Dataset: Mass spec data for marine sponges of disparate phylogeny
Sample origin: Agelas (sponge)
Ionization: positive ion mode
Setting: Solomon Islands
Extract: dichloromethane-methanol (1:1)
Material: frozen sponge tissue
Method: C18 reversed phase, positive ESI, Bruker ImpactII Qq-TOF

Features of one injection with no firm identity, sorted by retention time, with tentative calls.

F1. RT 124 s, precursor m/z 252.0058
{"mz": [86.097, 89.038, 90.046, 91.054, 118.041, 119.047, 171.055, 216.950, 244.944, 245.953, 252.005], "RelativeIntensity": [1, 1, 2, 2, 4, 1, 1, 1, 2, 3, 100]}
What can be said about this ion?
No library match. No formula scored well. Low-mass fragments fit 89.038 C7H5+.

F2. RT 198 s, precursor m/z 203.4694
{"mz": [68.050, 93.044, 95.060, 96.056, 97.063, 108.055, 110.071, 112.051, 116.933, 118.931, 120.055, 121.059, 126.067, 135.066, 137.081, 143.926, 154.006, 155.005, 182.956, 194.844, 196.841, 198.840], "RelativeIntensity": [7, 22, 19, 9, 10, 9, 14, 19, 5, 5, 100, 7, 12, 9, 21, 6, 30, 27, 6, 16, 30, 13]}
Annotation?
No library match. No formula scored well.

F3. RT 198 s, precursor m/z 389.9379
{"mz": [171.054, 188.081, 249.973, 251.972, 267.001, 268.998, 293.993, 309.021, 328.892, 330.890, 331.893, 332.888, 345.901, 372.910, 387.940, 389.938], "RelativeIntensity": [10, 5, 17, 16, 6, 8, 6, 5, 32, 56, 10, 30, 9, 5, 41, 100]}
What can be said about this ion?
Likely inorganic or metal-containing ion.

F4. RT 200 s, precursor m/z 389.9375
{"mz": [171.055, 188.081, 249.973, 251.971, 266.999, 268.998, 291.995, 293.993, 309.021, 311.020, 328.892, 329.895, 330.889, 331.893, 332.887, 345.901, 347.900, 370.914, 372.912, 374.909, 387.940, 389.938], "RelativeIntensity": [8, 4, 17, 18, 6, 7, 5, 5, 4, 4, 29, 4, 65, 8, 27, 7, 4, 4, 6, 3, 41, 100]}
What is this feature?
Likely inorganic or metal-containing ion.

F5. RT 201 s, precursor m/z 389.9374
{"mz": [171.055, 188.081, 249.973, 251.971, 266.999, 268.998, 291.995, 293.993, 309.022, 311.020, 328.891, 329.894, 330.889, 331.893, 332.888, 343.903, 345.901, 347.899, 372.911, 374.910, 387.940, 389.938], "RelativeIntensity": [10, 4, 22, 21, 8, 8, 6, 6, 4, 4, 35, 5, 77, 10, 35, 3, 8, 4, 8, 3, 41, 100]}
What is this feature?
Likely inorganic or metal-containing ion.

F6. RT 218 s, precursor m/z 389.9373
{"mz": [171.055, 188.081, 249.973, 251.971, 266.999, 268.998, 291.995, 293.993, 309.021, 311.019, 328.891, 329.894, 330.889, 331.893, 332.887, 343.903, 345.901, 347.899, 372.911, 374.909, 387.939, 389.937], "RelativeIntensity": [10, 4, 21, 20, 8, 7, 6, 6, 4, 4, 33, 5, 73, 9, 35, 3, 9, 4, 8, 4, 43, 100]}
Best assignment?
Likely inorganic or metal-containing ion.

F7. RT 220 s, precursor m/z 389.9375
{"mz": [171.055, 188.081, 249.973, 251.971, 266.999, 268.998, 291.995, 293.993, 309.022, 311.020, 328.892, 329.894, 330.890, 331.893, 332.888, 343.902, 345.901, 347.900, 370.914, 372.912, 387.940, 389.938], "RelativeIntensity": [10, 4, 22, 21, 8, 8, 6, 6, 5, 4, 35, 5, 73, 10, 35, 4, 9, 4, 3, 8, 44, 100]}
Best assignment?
Likely inorganic or metal-containing ion.

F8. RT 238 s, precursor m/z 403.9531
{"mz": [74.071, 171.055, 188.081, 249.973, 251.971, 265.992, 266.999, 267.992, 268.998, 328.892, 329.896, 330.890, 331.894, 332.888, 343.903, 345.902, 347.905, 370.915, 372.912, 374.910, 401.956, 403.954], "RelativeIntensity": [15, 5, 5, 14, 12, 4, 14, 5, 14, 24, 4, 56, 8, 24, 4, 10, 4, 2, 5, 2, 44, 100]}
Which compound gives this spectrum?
Likely inorganic or metal-containing ion.

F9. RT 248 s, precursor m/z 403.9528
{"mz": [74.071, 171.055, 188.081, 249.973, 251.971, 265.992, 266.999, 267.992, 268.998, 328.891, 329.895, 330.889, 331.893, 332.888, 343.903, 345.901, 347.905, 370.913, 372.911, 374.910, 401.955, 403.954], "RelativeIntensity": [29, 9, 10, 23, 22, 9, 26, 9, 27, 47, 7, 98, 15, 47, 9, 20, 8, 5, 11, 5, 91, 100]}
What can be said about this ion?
Likely inorganic or metal-containing ion.

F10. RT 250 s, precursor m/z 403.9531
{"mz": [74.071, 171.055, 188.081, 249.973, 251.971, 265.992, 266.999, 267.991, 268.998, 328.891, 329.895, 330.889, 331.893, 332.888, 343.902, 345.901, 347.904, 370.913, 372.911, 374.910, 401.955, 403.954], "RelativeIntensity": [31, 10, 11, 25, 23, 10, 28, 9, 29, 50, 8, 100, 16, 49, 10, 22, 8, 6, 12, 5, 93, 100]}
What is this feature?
Likely inorganic or metal-containing ion.

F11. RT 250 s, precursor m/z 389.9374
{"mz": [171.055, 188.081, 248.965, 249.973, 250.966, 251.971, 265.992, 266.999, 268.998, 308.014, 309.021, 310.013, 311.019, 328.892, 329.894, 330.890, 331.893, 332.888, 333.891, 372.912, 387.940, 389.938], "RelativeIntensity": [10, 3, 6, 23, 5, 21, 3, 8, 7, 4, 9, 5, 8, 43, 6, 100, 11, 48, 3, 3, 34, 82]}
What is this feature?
Likely inorganic or metal-containing ion.

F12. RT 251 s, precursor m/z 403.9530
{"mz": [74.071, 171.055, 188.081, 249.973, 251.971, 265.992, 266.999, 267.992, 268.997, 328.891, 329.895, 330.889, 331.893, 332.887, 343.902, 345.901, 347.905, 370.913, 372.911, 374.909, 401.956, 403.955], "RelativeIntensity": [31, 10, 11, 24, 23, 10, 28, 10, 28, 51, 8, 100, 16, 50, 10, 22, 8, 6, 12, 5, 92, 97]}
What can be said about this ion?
Likely inorganic or metal-containing ion.

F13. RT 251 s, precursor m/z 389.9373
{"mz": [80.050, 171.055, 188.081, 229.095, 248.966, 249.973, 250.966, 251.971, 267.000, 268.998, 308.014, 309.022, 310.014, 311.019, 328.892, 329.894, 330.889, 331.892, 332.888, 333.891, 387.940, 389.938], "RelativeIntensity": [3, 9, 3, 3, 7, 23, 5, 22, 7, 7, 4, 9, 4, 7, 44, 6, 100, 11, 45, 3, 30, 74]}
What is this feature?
Likely inorganic or metal-containing ion.

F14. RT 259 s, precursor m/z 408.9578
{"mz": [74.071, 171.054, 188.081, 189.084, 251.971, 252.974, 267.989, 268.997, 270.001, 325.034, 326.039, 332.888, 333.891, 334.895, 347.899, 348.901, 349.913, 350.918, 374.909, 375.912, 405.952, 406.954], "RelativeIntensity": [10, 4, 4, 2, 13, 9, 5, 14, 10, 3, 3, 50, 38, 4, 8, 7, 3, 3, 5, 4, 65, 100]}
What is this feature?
Likely inorganic or metal-containing ion.

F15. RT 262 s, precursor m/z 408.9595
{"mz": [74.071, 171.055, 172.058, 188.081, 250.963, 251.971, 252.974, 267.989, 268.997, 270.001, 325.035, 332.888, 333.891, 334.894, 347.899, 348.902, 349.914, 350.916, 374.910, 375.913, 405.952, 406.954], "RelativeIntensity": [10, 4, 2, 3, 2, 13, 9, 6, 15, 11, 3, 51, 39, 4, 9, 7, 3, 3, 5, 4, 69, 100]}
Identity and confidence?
Likely inorganic or metal-containing ion.

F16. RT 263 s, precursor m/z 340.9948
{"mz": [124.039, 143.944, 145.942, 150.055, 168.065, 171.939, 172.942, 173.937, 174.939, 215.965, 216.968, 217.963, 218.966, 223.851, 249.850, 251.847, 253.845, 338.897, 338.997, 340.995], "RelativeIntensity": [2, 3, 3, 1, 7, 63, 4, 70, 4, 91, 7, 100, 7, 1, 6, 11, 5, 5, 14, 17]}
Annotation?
Likely inorganic or metal-containing ion.

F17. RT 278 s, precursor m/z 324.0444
{"mz": [98.071, 110.071, 138.102, 153.113, 154.116, 155.129, 324.045], "RelativeIntensity": [7, 41, 22, 100, 5, 68, 44], "annotation": ["C4H8N3+", "C5H8N3+", "C7H12N3+", "C7H13N4+", "", "", "C12H15BrN5O+ (precursor)"]}
What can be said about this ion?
Tentative composition C12H15BrN5O+. This scan alone may not settle the call.
Possible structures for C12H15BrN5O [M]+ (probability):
  C[n+]1c(C=CCNC(=O)c2cc(Br)c[nH]2)c[nH]c1N, p=18%
  none of these, p=82%

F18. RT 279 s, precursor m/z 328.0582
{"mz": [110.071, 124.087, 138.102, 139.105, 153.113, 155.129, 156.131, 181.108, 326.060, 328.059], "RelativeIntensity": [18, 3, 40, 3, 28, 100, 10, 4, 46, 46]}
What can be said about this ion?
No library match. No formula scored well. Low-mass fragments fit 138.102 C7H12N3+, 110.071 C5H8N3+. Possible markers: 110.071 (histidine immonium).

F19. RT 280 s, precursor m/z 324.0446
{"mz": [98.071, 110.071, 136.087, 138.102, 153.113, 154.116, 155.129, 179.092, 181.107, 324.045], "RelativeIntensity": [6, 38, 6, 36, 100, 7, 93, 5, 5, 44], "annotation": ["C4H8N3+", "C5H8N3+", "C7H10N3+", "C7H12N3+", "C7H13N4+", "", "", "C8H11N4O+", "C8H13N4O+", "C12H15BrN5O+ (precursor)"]}
Which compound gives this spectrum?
Tentative composition C12H15BrN5O+. This scan alone may not settle the call.
Possible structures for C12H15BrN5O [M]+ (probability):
  C[n+]1c(C=CCNC(=O)c2cc(Br)c[nH]2)c[nH]c1N, p=25%
  none of these, p=75%

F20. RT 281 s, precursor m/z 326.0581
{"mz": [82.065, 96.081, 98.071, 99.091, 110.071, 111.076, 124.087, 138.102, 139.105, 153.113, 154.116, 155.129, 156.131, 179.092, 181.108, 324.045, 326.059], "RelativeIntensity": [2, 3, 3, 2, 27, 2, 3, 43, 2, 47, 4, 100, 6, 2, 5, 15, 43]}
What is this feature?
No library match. No formula scored well. Low-mass fragments fit 110.071 C5H8N3+. Possible markers: 110.071 (histidine immonium).

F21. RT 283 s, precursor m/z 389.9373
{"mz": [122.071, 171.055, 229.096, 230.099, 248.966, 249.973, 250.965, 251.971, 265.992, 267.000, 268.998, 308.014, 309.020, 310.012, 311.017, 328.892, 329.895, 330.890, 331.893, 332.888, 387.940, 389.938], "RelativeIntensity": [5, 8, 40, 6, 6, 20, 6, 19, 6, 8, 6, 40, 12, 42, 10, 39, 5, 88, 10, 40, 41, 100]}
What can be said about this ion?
Likely inorganic or metal-containing ion.

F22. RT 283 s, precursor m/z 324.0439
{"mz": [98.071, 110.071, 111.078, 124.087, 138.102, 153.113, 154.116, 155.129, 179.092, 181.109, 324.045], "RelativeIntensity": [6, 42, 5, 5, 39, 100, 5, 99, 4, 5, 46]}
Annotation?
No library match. No formula scored well. Low-mass fragments fit 110.071 C5H8N3+, 98.071 C4H8N3+. Possible markers: 110.071 (histidine immonium).
